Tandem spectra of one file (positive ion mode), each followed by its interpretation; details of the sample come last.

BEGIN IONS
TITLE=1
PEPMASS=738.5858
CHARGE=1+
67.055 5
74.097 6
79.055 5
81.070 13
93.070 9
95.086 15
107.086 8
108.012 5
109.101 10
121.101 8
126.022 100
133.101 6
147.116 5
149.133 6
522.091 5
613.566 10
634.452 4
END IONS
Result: Fragments with one fitting formula: 149.133 C11H17+, 133.101 C10H13+, 121.101 C9H13+, 109.101 C8H13+, 107.086 C8H11+, 95.086 C7H11+, 93.070 C7H9+, 81.070 C6H9+, 74.097 C4H12N+. No formula scored well. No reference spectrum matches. RT 11.0 min. Energy setting: 40.

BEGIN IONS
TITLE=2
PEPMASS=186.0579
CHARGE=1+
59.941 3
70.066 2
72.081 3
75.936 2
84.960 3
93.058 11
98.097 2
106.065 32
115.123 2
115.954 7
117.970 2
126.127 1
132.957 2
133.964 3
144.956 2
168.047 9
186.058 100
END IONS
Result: Ion formula probably C8H12NO2S+. The call may need more than this one scan. RT 11.0 min. Energy setting: 40.
Peaks:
  186.058 C8H12NO2S+ (precursor)
  106.065 C7H8N+ (loss of CH4O2S)
  98.097 C6H12N+ (loss of C2O2S)
  93.058 C6H7N+•
  72.081 C4H10N+
  70.066 C4H8N+

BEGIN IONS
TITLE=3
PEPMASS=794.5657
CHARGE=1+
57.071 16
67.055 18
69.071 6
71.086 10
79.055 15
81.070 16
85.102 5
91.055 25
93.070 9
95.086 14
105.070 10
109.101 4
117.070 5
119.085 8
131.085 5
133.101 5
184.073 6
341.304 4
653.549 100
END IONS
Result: Composition C45H81NO8P+; not identified further. Likely class: Glycerophospholipids. RT 11.0 min. Energy setting: 40.
Peaks:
  341.304 C21H41O3+
  184.073 C5H15NO4P+
  133.101 C10H13+
  131.085 C10H11+
  119.085 C9H11+
  117.070 C9H9+
  109.101 C8H13+
  105.070 C8H9+
  95.086 C7H11+
  93.070 C7H9+
  91.055 C7H7+
  85.102 C6H13+
  81.070 C6H9+
  79.055 C6H7+
  71.086 C5H11+
  69.071 C5H9+
  67.055 C5H7+
  57.071 C4H9+

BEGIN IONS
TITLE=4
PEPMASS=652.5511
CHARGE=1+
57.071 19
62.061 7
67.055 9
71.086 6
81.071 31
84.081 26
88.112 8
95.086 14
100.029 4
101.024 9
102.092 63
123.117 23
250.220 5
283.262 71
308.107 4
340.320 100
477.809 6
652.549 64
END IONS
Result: Ranked ion formulas (unconfirmed): C39H74NO6+ 0.82. Under C39H74NO6+: fragments: 340.320 C21H42NO2+, 283.262 C18H35O2+, 123.117 C9H15+, 101.024 C4H5O3+, 95.086 C7H11+, 81.071 C6H9+, 71.086 C5H11+, 67.055 C5H7+, 57.071 C4H9+. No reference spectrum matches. RT 11.0 min. Energy setting: 40.

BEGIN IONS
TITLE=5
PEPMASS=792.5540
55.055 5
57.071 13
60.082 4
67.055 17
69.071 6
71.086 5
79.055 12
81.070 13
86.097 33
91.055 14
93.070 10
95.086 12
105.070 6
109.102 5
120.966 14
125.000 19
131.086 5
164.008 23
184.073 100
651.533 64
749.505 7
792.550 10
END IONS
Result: Ion formula probably C45H79NO8P+. RT 11.0 min. Energy setting: 40.
Peaks:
  792.550 C45H79NO8P+ (precursor)
  184.073 C5H15NO4P+
  131.086 C10H11+
  125.000 C2H6O4P+
  109.102 C8H13+
  105.070 C8H9+
  95.086 C7H11+
  93.070 C7H9+
  91.055 C7H7+
  86.097 C5H12N+
  81.070 C6H9+
  79.055 C6H7+
  71.086 C5H11+
  69.071 C5H9+
  67.055 C5H7+
  60.082 C3H10N+
  57.071 C4H9+
  55.055 C4H7+

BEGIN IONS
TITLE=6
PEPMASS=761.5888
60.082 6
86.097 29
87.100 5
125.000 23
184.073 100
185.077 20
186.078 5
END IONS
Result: Composition C42H83NO8P+; not identified further. Likely class: Glycerophospholipids. What was isolated is the M+1 isotope of that ion. RT 11.1 min. Energy setting: 40.

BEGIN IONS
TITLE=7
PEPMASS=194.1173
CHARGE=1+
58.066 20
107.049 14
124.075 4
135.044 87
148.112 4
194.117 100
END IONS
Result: Tentatively (4-carboxyphenyl)methyl-trimethylazanium, C[N+](C)(C)Cc1ccc(C(=O)O)cc1 (C11H16NO2, [M]+). RT 11.1 min. Energy setting: 40.
Chance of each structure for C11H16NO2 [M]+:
  (4-carboxyphenyl)methyl-trimethylazanium, C[N+](C)(C)Cc1ccc(C(=O)O)cc1 (56%)
  (3-carboxyphenyl)methyl-trimethylazanium, C[N+](C)(C)Cc1cccc(C(=O)O)c1 (6%)
  not listed (38%)
Peaks:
  194.117 C11H16NO2+ (precursor)
  148.112 C10H14N+ (loss of CH2O2)
  135.044 C8H7O2+ (loss of C3H9N)
  124.075 C7H10NO+ (loss of C4H6O)
  107.049 C7H7O+ (loss of C4H9NO)
  58.066 C3H8N+

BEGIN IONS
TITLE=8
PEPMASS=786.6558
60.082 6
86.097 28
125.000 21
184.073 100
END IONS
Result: [M+H]+ of SM 40:2;O2, C45H89N2O6P. What was isolated is the M+1 isotope of that ion. The spectrum may be mixed. RT 11.1 min. Energy setting: 40.

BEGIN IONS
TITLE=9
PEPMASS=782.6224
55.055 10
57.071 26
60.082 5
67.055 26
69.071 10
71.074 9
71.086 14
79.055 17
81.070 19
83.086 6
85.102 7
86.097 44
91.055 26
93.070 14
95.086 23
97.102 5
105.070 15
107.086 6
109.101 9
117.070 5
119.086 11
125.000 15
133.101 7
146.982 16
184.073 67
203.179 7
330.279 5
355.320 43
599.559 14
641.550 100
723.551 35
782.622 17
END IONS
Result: Ion formula probably C43H87N2NaO6P+. Likely class: Sphingolipids. What was isolated is the M+1 isotope of that ion. The spectrum may be mixed. RT 11.1 min. Energy setting: 40.

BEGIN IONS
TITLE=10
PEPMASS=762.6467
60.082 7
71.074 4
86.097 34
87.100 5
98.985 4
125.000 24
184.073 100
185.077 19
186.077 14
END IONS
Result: Fragments with one fitting formula: 86.097 C5H12N+, 60.082 C3H10N+. No formula scored well. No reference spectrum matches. The spectrum may be mixed. RT 11.1 min. Energy setting: 40.

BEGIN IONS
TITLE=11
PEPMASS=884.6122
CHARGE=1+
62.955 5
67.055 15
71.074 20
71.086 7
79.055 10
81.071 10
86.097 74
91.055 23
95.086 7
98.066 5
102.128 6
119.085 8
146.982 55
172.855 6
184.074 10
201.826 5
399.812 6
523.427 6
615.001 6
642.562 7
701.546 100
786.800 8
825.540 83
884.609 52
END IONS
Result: Losses from the precursor: C3H9N to 825.540. Fragments with one fitting formula: 102.128 C6H16N+, 95.086 C7H11+, 91.055 C7H7+, 86.097 C5H12N+, 81.071 C6H9+, 79.055 C6H7+, 71.086 C5H11+, 67.055 C5H7+. Possible markers: 91.055 (benzyl or tropylium). No formula scored well. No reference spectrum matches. RT 11.2 min. Energy setting: 40.

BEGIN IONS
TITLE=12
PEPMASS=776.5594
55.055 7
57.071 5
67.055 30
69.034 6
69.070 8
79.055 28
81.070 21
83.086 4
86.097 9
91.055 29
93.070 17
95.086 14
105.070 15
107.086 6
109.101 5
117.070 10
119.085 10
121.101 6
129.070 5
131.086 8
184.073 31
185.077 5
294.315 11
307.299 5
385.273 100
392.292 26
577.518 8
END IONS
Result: Ion formula probably C45H79NO7P+. Likely class: Glycerophospholipids. RT 11.2 min. Energy setting: 40.
Peaks:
  577.518 C37H69O4+
  392.292 C20H43NO4P+
  307.299 C21H39O+
  294.315 C20H40N+
  184.073 C5H15NO4P+
  131.086 C10H11+
  129.070 C10H9+
  121.101 C9H13+
  119.085 C9H11+
  117.070 C9H9+
  109.101 C8H13+
  107.086 C8H11+
  105.070 C8H9+
  95.086 C7H11+
  93.070 C7H9+
  91.055 C7H7+
  86.097 C5H12N+
  83.086 C6H11+
  81.070 C6H9+
  79.055 C6H7+
  69.070 C5H9+
  69.034 C4H5O+
  67.055 C5H7+
  57.071 C4H9+
  55.055 C4H7+

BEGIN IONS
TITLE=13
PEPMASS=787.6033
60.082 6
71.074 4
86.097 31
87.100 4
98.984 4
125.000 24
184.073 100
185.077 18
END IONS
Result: Composition C44H85NO8P+; not identified further. Likely class: Glycerophospholipids. What was isolated is the M+1 isotope of that ion. RT 11.2 min. Energy setting: 40.

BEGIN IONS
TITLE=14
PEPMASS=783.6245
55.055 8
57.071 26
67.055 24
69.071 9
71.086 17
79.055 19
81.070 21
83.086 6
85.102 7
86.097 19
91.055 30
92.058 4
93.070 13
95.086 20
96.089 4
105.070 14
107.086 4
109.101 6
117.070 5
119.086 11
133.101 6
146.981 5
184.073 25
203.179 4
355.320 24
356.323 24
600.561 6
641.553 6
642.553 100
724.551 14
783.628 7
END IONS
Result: A weak lead: SM 38:1;O2, C43H87N2O6P, [M+Na]+. What was isolated is the M+2 isotope of that ion. The spectrum may be mixed. RT 11.2 min. Energy setting: 40.

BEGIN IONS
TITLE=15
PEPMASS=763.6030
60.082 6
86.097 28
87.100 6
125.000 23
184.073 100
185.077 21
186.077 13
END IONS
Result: Probably PC 34:0, C42H84NO8P, as [M+H]+. What was isolated is the M+1 isotope of that ion. RT 11.2 min. Energy setting: 40.

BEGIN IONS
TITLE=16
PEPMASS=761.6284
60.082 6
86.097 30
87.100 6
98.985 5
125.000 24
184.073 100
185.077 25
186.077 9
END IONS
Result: Fragments with one fitting formula: 86.097 C5H12N+, 60.082 C3H10N+. No formula scored well. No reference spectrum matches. The spectrum may be mixed. RT 11.3 min. Energy setting: 40.

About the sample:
Species: Mus musculus
Acquired on: Thermo Q Exactive Plus Orbitrap
Time: 3 days post-surgery
Method: positive ion mode, reversed phase C18
Treatment: transverse aortic constriction
Genotype: Fgf21 floxed control (wild type)
Material: heart
Sample metadata: timepoint: 3 Days
Study: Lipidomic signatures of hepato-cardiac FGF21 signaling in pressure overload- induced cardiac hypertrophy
